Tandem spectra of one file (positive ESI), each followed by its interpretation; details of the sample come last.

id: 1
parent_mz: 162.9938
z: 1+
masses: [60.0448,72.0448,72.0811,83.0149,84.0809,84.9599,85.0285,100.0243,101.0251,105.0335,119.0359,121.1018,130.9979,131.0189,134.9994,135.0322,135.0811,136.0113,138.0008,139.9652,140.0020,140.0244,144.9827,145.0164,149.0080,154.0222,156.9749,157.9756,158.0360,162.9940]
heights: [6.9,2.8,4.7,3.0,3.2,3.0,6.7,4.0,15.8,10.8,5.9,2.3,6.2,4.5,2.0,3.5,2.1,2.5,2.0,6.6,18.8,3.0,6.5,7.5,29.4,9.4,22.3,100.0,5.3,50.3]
Reads as metal adduct ion. Estimated probability 0.62. tR 0.2 min.

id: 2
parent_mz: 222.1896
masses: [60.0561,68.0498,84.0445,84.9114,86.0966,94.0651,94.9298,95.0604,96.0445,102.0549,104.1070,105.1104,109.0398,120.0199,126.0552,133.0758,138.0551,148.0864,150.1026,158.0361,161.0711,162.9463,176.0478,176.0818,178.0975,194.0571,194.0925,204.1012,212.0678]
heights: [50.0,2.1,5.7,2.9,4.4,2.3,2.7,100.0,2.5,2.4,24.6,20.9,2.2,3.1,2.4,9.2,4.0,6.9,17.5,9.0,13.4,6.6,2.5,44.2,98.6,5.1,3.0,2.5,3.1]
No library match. No confident formula. Small ions: 104.1070 C5H14NO+. Commonly read as 104.1070 (choline), though other structures fit. tR 0.3 min.

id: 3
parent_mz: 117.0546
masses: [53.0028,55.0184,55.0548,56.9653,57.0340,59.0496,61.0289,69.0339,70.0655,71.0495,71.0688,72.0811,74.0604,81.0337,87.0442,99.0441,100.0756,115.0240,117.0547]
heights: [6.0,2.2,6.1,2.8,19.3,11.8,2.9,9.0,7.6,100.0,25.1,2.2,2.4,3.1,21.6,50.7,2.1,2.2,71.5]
Ion C5H9O3+, likely [M+H]+ of C5H8O3; structure open. A better scan would help confirm this. Estimated probability 0.88. tR 0.4 min.
Annotated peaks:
  m/z 117.0547 C5H9O3+ (precursor)
  m/z 99.0441 C5H7O2+ (H2O lost)
  m/z 87.0442 C4H7O2+ (CH2O lost)
  m/z 71.0495 C4H7O+ (CH2O2 lost)
  m/z 69.0339 C4H5O+ (CH4O2 lost)
  m/z 59.0496 C3H7O+ (C2H2O2 lost)
  m/z 57.0340 C3H5O+ (C2H4O2 lost)
  m/z 55.0548 C4H7+ (CH2O3 lost)
  m/z 53.0028 C3HO+ (C2H8O2 lost)
Ranked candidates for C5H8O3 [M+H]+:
  2-(hydroxymethyl)-2,3-dihydrofuran-3-ol, OCC1OC=CC1O 0.08
  3,7-dioxabicyclo[4.1.0]heptan-5-ol, OC1COCC2OC12 0.03
  none of these 0.89

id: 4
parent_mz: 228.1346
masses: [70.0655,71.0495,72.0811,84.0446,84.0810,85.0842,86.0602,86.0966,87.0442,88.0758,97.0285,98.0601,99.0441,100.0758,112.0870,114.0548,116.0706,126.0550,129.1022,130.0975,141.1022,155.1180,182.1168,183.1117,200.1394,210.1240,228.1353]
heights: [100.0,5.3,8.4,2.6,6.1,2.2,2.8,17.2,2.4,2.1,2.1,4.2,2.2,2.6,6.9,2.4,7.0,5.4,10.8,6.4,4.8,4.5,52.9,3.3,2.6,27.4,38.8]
Tentative composition C10H18N3O3+. Estimated probability 0.53. tR 0.5 min.
Annotated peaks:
  m/z 228.1353 C10H18N3O3+ (precursor)
  m/z 210.1240 C10H16N3O2+ (H2O lost)
  m/z 155.1180 C8H15N2O+ (C2H3NO2 lost)
  m/z 141.1022 C7H13N2O+ (C3H5NO2 lost)
  m/z 130.0975 C5H12N3O+ (C5H6O2 lost)
  m/z 129.1022 C6H13N2O+ (C4H5NO2 lost)
  m/z 126.0550 C6H8NO2+
  m/z 116.0706 C5H10NO2+
  m/z 112.0870 C5H10N3+
  m/z 98.0601 C5H8NO+
  m/z 86.0966 C5H12N+
  m/z 84.0810 C5H10N+
  m/z 72.0811 C4H10N+
  m/z 71.0495 C4H7O+
  m/z 70.0655 C4H8N+

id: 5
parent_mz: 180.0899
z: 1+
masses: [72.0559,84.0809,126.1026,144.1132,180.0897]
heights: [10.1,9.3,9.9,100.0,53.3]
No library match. Ranked ion formulas (unconfirmed): C6H15ClN3O+ (score 0.09, explains 94%). Losses from the precursor: HCl to 144.1132. Small ions: 144.1132 C6H14N3O+, 84.0809 C5H10N+, 72.0559 C2H6N3+. tR 0.6 min.

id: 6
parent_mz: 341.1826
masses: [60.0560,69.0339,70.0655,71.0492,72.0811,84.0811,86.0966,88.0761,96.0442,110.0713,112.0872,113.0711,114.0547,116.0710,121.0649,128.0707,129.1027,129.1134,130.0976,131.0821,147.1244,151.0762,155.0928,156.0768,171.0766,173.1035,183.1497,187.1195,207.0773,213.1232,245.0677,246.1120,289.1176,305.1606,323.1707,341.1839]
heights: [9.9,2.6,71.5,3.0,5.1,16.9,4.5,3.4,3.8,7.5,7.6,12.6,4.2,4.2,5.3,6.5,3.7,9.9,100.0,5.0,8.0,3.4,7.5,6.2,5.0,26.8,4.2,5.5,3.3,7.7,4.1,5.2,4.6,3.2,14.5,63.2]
Tentative composition C15H25N4O5+. Another ion of the same compound would help confirm this. Estimated probability 0.68. tR 0.6 min.
Annotated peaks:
  m/z 341.1839 C15H25N4O5+ (precursor)
  m/z 323.1707 C15H23N4O4+ (H2O lost)
  m/z 246.1120 C14H16NO3+ (CH9N3O2 lost)
  m/z 213.1232 C10H17N2O3+
  m/z 187.1195 C7H15N4O2+
  m/z 183.1497 C10H19N2O+
  m/z 173.1035 C6H13N4O2+
  m/z 171.0766 C7H11N2O3+
  m/z 156.0768 C6H10N3O2+
  m/z 155.0928 C6H11N4O+
  m/z 147.1244 C5H15N4O+
  m/z 131.0821 C5H11N2O2+
  m/z 130.0976 C5H12N3O+
  m/z 129.1134 C5H13N4+
  m/z 128.0707 C6H10NO2+
  m/z 121.0649 C8H9O+
  m/z 116.0710 C5H10NO2+
  m/z 114.0547 C5H8NO2+
  m/z 113.0711 C5H9N2O+
  m/z 112.0872 C5H10N3+
  m/z 110.0713 C5H8N3+
  m/z 86.0966 C5H12N+
  m/z 84.0811 C5H10N+
  m/z 72.0811 C4H10N+
  m/z 70.0655 C4H8N+

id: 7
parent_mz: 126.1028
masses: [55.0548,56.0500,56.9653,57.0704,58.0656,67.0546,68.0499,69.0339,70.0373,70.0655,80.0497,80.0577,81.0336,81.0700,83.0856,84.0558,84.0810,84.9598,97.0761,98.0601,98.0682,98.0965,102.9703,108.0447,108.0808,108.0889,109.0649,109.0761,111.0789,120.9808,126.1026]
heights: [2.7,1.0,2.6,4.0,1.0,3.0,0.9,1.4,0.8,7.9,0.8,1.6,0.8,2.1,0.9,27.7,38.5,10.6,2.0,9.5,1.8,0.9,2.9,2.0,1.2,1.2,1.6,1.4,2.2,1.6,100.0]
Ion C6H12N3+, likely [M+H]+ of C6H11N3; structure open. Estimated probability 0.77. tR 0.7 min.
Annotated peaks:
  m/z 126.1026 C6H12N3+ (precursor)
  m/z 97.0761 C5H9N2+ (CH3N lost)
  m/z 84.0810 C5H10N+ (CH2N2 lost)
  m/z 84.0558 C3H6N3+ (C3H6 lost)
  m/z 70.0655 C4H8N+ (C2H4N2 lost)
  m/z 67.0546 C5H7+ (CH5N3 lost)
  m/z 57.0704 C4H9+ (C2H3N3 lost)
  m/z 55.0548 C4H7+ (C2H5N3 lost)

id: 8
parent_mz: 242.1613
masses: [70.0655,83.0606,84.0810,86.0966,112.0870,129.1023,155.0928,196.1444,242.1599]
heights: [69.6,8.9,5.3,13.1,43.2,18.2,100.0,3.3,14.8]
Tentative composition C10H20N5O2+. Another ion of the same compound would help confirm this. Estimated probability 0.69. tR 0.7 min.
Annotated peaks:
  m/z 242.1599 C10H20N5O2+ (precursor)
  m/z 155.0928 C6H11N4O+ (C4H9NO lost)
  m/z 129.1023 C6H13N2O+
  m/z 112.0870 C5H10N3+
  m/z 86.0966 C5H12N+
  m/z 84.0810 C5H10N+
  m/z 83.0606 C4H7N2+
  m/z 70.0655 C4H8N+

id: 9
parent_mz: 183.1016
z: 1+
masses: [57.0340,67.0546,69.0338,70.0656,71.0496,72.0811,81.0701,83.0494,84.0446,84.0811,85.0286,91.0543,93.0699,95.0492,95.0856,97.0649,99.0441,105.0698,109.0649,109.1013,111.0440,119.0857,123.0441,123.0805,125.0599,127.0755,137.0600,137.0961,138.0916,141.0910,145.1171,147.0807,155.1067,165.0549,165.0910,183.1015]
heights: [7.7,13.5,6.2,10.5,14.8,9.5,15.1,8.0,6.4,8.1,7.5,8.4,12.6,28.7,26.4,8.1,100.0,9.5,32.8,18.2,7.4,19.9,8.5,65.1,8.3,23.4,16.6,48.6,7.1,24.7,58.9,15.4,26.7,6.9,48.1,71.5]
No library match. No confident formula. Losses from the precursor: H2O to 165.0910, CO to 155.1067, CH2O2 to 137.0961, C2H4O2 to 123.0805. Small ions: 165.0910 C10H13O2+, 155.1067 C9H15O2+, 141.0910 C8H13O2+, 138.0916 C8H12NO+, 137.0961 C9H13O+, 137.0600 C8H9O2+, 127.0755 C7H11O2+, 125.0599 C7H9O2+, 123.0805 C8H11O+, 123.0441 C7H7O2+, 119.0857 C9H11+, 111.0440 C6H7O2+, 109.1013 C8H13+, 109.0649 C7H9O+, 105.0698 C8H9+, 99.0441 C5H7O2+, 97.0649 C6H9O+, 95.0856 C7H11+, 95.0492 C6H7O+, 93.0699 C7H9+, 91.0543 C7H7+, 85.0286 C4H5O2+, 83.0494 C5H7O+, 81.0701 C6H9+, 72.0811 C4H10N+, 71.0496 C4H7O+, 69.0338 C4H5O+, 67.0546 C5H7+, 57.0340 C3H5O+. tR 0.7 min.

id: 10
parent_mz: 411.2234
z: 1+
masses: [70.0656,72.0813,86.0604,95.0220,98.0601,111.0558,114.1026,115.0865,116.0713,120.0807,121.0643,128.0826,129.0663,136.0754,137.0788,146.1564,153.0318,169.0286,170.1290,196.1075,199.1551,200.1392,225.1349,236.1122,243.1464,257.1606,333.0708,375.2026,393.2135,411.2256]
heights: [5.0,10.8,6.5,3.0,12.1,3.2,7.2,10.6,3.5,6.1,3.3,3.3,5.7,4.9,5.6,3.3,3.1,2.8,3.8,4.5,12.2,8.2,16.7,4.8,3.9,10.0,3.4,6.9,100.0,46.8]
Tentative composition C19H31N4O6+. Another ion of the same compound would help confirm this. Estimated probability 0.79. tR 0.8 min.
Annotated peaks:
  m/z 411.2256 C19H31N4O6+ (precursor)
  m/z 393.2135 C19H29N4O5+ (H2O lost)
  m/z 375.2026 C19H27N4O4+ (2 H2O lost)
  m/z 257.1606 C11H21N4O3+
  m/z 236.1122 C9H18NO6+
  m/z 225.1349 C10H17N4O2+
  m/z 200.1392 C9H18N3O2+
  m/z 199.1551 C9H19N4O+
  m/z 196.1075 C9H14N3O2+
  m/z 136.0754 C8H10NO+
  m/z 129.0663 C5H9N2O2+
  m/z 120.0807 C8H10N+
  m/z 115.0865 C5H11N2O+
  m/z 114.1026 C5H12N3+
  m/z 98.0601 C5H8NO+
  m/z 86.0604 C4H8NO+
  m/z 72.0813 C4H10N+
  m/z 70.0656 C4H8N+

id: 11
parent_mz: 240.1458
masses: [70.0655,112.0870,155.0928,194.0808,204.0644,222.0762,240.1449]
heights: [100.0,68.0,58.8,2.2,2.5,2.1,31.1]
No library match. Ranked ion formulas (unconfirmed): C10H18N5O2+ (score 0.69, explains 85%). Top candidate: [M+H]+ of C10H17N5O2. Assuming C10H18N5O2+: assigned ions: 155.0928 C6H11N4O+, 112.0870 C5H10N3+, 70.0655 C4H8N+. tR 0.9 min.

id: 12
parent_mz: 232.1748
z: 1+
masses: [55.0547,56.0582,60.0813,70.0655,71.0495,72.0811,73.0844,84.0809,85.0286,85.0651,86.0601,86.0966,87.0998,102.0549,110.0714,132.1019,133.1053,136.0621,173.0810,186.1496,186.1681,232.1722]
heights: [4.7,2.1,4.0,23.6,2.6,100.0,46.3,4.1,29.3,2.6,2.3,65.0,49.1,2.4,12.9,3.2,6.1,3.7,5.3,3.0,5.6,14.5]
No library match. No confident formula. Small ions: 86.0966 C5H12N+, 72.0811 C4H10N+, 70.0655 C4H8N+. Commonly read as 86.0966 (leucine or isoleucine immonium), 70.0655 (proline immonium), though other structures fit. tR 0.9 min.

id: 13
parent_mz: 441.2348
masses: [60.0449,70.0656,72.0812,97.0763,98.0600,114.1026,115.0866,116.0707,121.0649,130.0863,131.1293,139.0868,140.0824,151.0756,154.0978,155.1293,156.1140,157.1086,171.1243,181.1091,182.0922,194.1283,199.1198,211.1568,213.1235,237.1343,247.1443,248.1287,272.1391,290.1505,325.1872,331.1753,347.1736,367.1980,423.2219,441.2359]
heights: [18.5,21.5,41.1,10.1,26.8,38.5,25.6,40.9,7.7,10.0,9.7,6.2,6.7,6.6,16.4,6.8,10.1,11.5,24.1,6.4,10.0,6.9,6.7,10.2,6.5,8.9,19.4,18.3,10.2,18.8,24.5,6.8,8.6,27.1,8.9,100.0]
Tentative composition C20H33N4O7+. Another ion of the same compound would help confirm this. Estimated probability 0.81. tR 1.0 min.
Annotated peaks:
  m/z 441.2359 C20H33N4O7+ (precursor)
  m/z 367.1980 C17H27N4O5+ (C3H6O2 lost)
  m/z 347.1736 C19H25NO5+•
  m/z 331.1753 C16H27O7+
  m/z 325.1872 C15H25N4O4+
  m/z 290.1505 C15H20N3O3+
  m/z 248.1287 C14H18NO3+
  m/z 247.1443 C14H19N2O2+
  m/z 237.1343 C11H17N4O2+
  m/z 213.1235 C10H17N2O3+
  m/z 199.1198 C8H15N4O2+
  m/z 194.1283 C10H16N3O+
  m/z 182.0922 C8H12N3O2+
  m/z 181.1091 C8H13N4O+
  m/z 171.1243 C7H15N4O+
  m/z 157.1086 C6H13N4O+
  m/z 156.1140 C7H14N3O+
  m/z 155.1293 C7H15N4+
  m/z 154.0978 C7H12N3O+
  m/z 151.0756 C9H11O2+
  m/z 140.0824 C6H10N3O+
  m/z 139.0868 C7H11N2O+
  m/z 131.1293 C5H15N4+
  m/z 130.0863 C6H12NO2+
  m/z 121.0649 C8H9O+
  m/z 116.0707 C5H10NO2+
  m/z 115.0866 C5H11N2O+
  m/z 114.1026 C5H12N3+
  m/z 98.0600 C5H8NO+
  m/z 97.0763 C5H9N2+
  m/z 72.0812 C4H10N+
  m/z 70.0656 C4H8N+
  m/z 60.0449 C2H6NO+

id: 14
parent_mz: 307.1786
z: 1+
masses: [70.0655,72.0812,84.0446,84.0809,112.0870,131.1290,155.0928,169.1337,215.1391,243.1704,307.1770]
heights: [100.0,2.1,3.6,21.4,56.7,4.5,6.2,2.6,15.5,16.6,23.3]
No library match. No confident formula. Small ions: 112.0870 C5H10N3+, 84.0809 C5H10N+, 70.0655 C4H8N+. Commonly read as 84.0809 (lysine or pipecolate immonium), 70.0655 (proline immonium), though other structures fit. tR 1.0 min.

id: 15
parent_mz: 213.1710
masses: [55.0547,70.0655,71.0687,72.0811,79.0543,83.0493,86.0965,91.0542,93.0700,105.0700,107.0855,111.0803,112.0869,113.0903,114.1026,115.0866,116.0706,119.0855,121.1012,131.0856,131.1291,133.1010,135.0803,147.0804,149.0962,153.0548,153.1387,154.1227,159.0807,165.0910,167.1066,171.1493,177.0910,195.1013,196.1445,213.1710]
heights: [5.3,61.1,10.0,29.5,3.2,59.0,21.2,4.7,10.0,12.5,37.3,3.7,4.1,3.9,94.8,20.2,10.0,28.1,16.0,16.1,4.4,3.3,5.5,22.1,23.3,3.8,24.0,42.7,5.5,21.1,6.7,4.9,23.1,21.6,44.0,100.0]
Ion C10H21N4O+, likely [M+H]+ of C10H20N4O; structure open. Estimated probability 0.85. tR 1.0 min.
Annotated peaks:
  m/z 213.1710 C10H21N4O+ (precursor)
  m/z 196.1445 C10H18N3O+ (NH3 lost)
  m/z 171.1493 C9H19N2O+ (CH2N2 lost)
  m/z 154.1227 C9H16NO+ (CH5N3 lost)
  m/z 153.1387 C9H17N2+ (CH4N2O lost)
  m/z 131.1291 C5H15N4+ (C5H6O lost)
  m/z 115.0866 C5H11N2O+ (C5H10N2 lost)
  m/z 114.1026 C5H12N3+ (C5H9NO lost)
  m/z 112.0869 C5H10N3+
  m/z 107.0855 C8H11+
  m/z 105.0700 C8H9+
  m/z 93.0700 C7H9+
  m/z 91.0542 C7H7+
  m/z 86.0965 C5H12N+
  m/z 83.0493 C5H7O+
  m/z 72.0811 C4H10N+
  m/z 70.0655 C4H8N+
  m/z 55.0547 C4H7+

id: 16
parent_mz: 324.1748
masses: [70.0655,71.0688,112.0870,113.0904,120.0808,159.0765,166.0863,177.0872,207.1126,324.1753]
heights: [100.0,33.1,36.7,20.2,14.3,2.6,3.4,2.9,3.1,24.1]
Ion C15H23N4O4+, likely [M+H]+ of C15H22N4O4; structure open. What was isolated is the M+1 isotope of that ion. Estimated probability 0.72. tR 1.1 min.

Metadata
Source given for the study: environmental samples
Acquired on: Q Exactive
Preparation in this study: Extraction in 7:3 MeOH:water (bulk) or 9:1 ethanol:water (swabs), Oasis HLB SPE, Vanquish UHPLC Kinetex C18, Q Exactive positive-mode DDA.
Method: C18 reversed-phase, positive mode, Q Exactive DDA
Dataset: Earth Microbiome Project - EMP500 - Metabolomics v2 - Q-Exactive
